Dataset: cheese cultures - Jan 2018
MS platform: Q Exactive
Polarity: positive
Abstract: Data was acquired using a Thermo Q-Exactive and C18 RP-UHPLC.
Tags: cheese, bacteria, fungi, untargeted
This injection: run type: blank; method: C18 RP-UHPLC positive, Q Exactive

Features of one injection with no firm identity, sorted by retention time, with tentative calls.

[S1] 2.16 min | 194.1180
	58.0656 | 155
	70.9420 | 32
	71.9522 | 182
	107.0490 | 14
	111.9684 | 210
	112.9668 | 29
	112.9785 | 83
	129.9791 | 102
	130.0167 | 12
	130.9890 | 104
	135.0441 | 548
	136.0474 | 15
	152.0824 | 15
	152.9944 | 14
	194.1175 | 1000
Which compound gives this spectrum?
Mass differences fit C3H9N to 135.0441. Tentatively (4-carboxyphenyl)methyl-trimethylazanium, C[N+](C)(C)Cc1ccc(C(=O)O)cc1 or a related isomer (C11H16NO2, [M]+).
Structure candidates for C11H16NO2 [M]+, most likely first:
- 30% (4-carboxyphenyl)methyl-trimethylazanium, C[N+](C)(C)Cc1ccc(C(=O)O)cc1
- 3% (3-carboxyphenyl)methyl-trimethylazanium, C[N+](C)(C)Cc1cccc(C(=O)O)c1
- 67% none of these

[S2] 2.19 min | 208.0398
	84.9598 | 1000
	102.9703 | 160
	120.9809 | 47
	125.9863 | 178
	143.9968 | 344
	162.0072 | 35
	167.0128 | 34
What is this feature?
Likely calcium adduct ion: CaC7H10N3O2+.

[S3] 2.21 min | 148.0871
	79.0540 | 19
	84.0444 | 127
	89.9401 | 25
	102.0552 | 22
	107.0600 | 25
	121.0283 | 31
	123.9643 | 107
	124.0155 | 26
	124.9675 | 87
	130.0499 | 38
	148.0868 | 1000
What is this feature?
Best ion formula, uncertain: C8H10N3+.
